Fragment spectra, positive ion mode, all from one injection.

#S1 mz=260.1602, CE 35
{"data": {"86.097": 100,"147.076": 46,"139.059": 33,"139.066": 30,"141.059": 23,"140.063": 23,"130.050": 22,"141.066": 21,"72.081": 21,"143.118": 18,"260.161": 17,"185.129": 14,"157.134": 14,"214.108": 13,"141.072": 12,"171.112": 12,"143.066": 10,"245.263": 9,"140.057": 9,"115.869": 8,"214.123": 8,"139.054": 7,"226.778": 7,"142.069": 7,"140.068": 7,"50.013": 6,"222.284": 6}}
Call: Tentative composition C11H22N3O4+. Class: Carboxylic acids and derivatives. The spectrum may be mixed. Retention time: 3.8 min.
Structure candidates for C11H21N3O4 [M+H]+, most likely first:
leucyl-glutamine, CC(C)CC(N)C(=O)NC(CCC(N)=O)C(=O)O (13%)
not listed (87%)
Assigned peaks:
72.081 C4H10N+
86.097 C5H12N+
130.050 C5H8NO3+
141.066 C6H9N2O2+
143.118 C7H15N2O+
147.076 C5H11N2O3+
157.134 C8H17N2O+
171.112 C8H15N2O2+
185.129 C9H17N2O2+
214.108 C10H16NO4+
260.161 C11H22N3O4+ precursor

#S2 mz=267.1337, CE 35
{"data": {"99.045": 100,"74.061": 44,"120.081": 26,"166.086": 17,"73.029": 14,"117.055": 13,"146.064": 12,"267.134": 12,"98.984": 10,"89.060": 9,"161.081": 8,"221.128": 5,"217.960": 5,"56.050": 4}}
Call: Tentatively H-Thr-Phe-OH, CC(O)C(N)C(=O)NC(Cc1ccccc1)C(=O)O or a related isomer (C13H18N2O4, [M+H]+). Class: Carboxylic acids and derivatives. The spectrum may be mixed. Retention time: 3.9 min.
Structure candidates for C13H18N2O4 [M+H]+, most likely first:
H-Thr-Phe-OH, CC(O)C(N)C(=O)NC(Cc1ccccc1)C(=O)O (10%)
not listed (90%)
Assigned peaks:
56.050 C3H6N+
73.029 C3H5O2+
74.061 C3H8NO+
89.060 C4H9O2+
99.045 C5H7O2+
117.055 C5H9O3+
120.081 C8H10N+
161.081 C7H13O4+
166.086 C9H12NO2+
221.128 C12H17N2O2+
267.134 C13H19N2O4+ precursor

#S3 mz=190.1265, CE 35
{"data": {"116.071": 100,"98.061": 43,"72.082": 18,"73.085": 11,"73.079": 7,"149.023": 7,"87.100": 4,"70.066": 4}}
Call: Likely formula C8H16N2O3 ([M+H]+, ion C8H17N2O3+). The selected precursor is its M+1 isotope peak. The spectrum may be mixed. Retention time: 4.2 min.

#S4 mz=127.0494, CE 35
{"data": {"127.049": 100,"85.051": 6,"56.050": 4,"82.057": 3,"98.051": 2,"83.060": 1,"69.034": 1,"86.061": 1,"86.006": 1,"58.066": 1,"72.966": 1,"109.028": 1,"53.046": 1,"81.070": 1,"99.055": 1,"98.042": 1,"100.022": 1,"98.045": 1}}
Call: Fragments with one fitting formula: 69.034 C4H5O+, 58.066 C3H8N+. No formula scored well. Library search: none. The spectrum may be mixed. Retention time: 4.4 min.

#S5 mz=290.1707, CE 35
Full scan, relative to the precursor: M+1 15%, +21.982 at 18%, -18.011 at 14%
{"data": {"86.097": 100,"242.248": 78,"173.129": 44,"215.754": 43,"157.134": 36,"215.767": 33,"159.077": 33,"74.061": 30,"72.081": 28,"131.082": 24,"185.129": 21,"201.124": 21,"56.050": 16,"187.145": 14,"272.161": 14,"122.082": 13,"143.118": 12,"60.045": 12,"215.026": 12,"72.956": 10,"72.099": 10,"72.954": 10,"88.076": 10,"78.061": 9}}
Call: Tentative composition C12H24N3O5+. Retention time: 4.6 min.
Structure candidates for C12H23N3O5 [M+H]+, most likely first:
Leu-Ser-Ala, CC(C)CC(N)C(=O)NC(CO)C(=O)NC(C)C(=O)O (8%)
Leu-Ala-Ser, CC(C)CC(N)C(=O)NC(C)C(=O)NC(CO)C(=O)O (6%)
Ile-Ala-Ser, CCC(C)C(N)C(=O)NC(C)C(=O)NC(CO)C(=O)O (4%)
Ser-Leu-Ala, CC(C)CC(NC(=O)C(N)CO)C(=O)NC(C)C(=O)O (4%)
not listed (78%)
Assigned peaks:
56.050 C3H6N+
60.045 C2H6NO+
72.081 C4H10N+
74.061 C3H8NO+
86.097 C5H12N+
88.076 C4H10NO+
122.082 C4H12NO3+
131.082 C5H11N2O2+
143.118 C7H15N2O+
157.134 C8H17N2O+
159.077 C6H11N2O3+
173.129 C8H17N2O2+
185.129 C9H17N2O2+
187.145 C9H19N2O2+
201.124 C9H17N2O3+
272.161 C12H22N3O4+

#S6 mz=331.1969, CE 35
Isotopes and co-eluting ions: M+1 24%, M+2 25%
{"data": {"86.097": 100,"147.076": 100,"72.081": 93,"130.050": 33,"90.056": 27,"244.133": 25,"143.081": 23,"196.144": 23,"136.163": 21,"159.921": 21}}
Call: Fragments with one fitting formula: 143.081 C6H11N2O2+, 130.050 C5H8NO3+, 90.056 C3H8NO2+, 86.097 C5H12N+, 72.081 C4H10N+. Often a marker: 86.097 (leucine or isoleucine immonium); isomers are possible. No formula scored well. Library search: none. Retention time: 4.6 min.

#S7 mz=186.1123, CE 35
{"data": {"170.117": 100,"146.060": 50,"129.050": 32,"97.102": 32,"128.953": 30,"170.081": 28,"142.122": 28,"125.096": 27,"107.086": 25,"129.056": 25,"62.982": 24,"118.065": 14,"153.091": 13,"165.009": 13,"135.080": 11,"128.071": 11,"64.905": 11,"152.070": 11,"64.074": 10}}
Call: Tentative composition C9H16NO3+. The spectrum may be mixed. Retention time: 5.0 min.

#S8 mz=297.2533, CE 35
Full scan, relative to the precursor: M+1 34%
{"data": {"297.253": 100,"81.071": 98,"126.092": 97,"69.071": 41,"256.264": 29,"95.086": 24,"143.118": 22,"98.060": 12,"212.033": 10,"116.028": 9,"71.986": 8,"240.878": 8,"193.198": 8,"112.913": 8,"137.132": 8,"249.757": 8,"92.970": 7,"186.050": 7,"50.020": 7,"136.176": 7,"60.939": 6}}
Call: Tentative composition C17H33N2O2+. Retention time: 5.1 min.
Assigned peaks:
69.071 C5H9+
81.071 C6H9+
95.086 C7H11+
98.060 C5H8NO+
126.092 C7H12NO+
137.132 C10H17+
143.118 C7H15N2O+
297.253 C17H33N2O2+ precursor

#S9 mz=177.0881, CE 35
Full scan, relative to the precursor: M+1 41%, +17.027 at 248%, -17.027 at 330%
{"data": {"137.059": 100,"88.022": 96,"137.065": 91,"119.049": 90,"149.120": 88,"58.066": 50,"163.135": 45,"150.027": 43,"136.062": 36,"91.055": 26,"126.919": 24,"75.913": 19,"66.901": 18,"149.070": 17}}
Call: Fragments with one fitting formula: 136.062 C5H6N5+. Often a marker: 136.062 (protonated adenine); isomers are possible. No formula scored well. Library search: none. Retention time: 5.1 min.

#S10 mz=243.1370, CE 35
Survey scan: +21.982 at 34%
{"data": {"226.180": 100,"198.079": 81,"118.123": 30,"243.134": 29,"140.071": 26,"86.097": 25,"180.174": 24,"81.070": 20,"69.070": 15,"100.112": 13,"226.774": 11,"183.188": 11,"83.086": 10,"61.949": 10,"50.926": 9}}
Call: Losses from the precursor: C2H7N to 198.079. Fragments with one fitting formula: 118.123 C6H16NO+, 100.112 C6H14N+, 86.097 C5H12N+, 83.086 C6H11+, 81.070 C6H9+, 69.070 C5H9+. Often a marker: 86.097 (leucine or isoleucine immonium); isomers are possible. No formula scored well. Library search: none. Retention time: 5.2 min.

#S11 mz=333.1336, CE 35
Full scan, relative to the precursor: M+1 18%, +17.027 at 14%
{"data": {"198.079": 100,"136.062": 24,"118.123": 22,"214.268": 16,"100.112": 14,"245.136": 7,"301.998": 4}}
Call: Fragments with one fitting formula: 136.062 C5H6N5+, 118.123 C6H16NO+, 100.112 C6H14N+. Often a marker: 136.062 (protonated adenine); isomers are possible. No formula scored well. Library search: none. Retention time: 5.2 min.

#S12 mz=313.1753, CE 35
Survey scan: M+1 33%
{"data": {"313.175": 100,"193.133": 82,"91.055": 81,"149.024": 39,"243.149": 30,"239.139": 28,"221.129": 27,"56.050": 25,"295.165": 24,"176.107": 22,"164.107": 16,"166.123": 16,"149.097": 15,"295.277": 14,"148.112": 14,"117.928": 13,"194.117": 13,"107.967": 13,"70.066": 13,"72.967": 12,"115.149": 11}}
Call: Tentative composition C15H25N2O5+. Retention time: 5.5 min.
Assigned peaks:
56.050 C3H6N+
70.066 C4H8N+
91.055 C7H7+
115.149 C8H19+
148.112 C10H14N+
149.024 C8H5O3+
149.097 C10H13O+
164.107 C10H14NO+
166.123 C10H16NO+
176.107 C11H14NO+
193.133 C11H17N2O+
221.129 C12H17N2O2+
239.139 C12H19N2O3+
295.165 C15H23N2O4+
313.175 C15H25N2O5+ precursor

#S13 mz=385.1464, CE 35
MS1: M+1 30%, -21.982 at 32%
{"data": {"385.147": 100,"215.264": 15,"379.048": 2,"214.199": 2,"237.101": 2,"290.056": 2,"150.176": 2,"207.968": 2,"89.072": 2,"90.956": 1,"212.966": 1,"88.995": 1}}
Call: Ion formula C16H26NaO9+; adduct and structure open. Another ion of the same compound would help confirm this. Retention time: 5.8 min.

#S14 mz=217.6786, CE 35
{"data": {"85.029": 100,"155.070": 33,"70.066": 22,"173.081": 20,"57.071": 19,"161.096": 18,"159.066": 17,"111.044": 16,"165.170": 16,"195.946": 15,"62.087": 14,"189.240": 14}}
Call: No formula scored well. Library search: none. Retention time: 6.3 min.

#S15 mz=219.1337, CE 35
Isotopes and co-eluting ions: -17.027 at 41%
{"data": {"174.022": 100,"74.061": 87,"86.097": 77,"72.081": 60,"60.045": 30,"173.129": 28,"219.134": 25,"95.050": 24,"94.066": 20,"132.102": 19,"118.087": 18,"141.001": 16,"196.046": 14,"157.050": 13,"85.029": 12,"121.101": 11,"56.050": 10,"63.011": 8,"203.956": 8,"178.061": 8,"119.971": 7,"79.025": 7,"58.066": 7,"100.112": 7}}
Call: Ion formula C9H19N2O4+; adduct and structure open. Class: Carboxylic acids and derivatives. Retention time: 6.3 min.
Assigned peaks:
56.050 C3H6N+
58.066 C3H8N+
60.045 C2H6NO+
72.081 C4H10N+
74.061 C3H8NO+
85.029 C4H5O2+
86.097 C5H12N+
94.066 C6H8N+
95.050 C6H7O+
100.112 C6H14N+
118.087 C5H12NO2+
132.102 C6H14NO2+
173.129 C8H17N2O2+
219.134 C9H19N2O4+ precursor

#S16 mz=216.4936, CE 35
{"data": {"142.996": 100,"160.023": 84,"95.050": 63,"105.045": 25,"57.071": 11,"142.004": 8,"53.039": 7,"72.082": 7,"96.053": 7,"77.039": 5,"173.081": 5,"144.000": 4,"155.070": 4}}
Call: No formula scored well. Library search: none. Retention time: 6.3 min.

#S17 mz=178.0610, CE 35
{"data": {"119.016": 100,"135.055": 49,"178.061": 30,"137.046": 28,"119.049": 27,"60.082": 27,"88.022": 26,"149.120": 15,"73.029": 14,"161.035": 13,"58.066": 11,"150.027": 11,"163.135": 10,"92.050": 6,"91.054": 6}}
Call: Losses from the precursor: HNCO to 135.055. Fragments with one fitting formula: 161.035 C8H5N2O2+, 137.046 C5H5N4O+, 92.050 C6H6N+, 73.029 C3H5O2+. No formula scored well. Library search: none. The spectrum may be mixed. Retention time: 6.6 min.

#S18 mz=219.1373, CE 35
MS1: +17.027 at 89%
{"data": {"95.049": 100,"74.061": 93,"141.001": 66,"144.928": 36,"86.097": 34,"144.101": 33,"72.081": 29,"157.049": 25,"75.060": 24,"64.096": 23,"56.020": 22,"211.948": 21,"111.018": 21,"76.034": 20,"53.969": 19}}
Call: Fragments with one fitting formula: 95.049 C6H7O+, 86.097 C5H12N+, 72.081 C4H10N+. Often a marker: 86.097 (leucine or isoleucine immonium); isomers are possible. No formula scored well. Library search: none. Retention time: 7.1 min.

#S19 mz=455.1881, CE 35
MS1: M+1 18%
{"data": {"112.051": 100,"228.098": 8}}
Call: Tentatively Deoxycytidine, N=c1ccn(C2CC(O)C(CO)O2)c(O)n1 or a related isomer (C9H13N3O4, [2M+H]+). Another ion of the same compound would help confirm this. Retention time: 7.1 min.
Assigned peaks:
112.051 C4H6N3O+
228.098 C9H14N3O4+

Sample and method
Acquired on: Q Exactive
Preparation in this study: Particulate cells on PVDF filters extracted by mechanical and chemical disruption; ZIC-pHILIC column, polarity switching, Q Exactive HF-X Orbitrap, DDA, 60,000 resolution, m/z 60-900.
Time: 48 hours
Setting: Puget Sound seawater, 8 m depth, summer
Latitude and longitude as deposited: 48.15 N, 123.01 W
Method: HILIC positive mode DDA
Material: marine particulate matter on filter
Dose: 90 nM
Treatment: 13C7,15N-labelled homarine
Study: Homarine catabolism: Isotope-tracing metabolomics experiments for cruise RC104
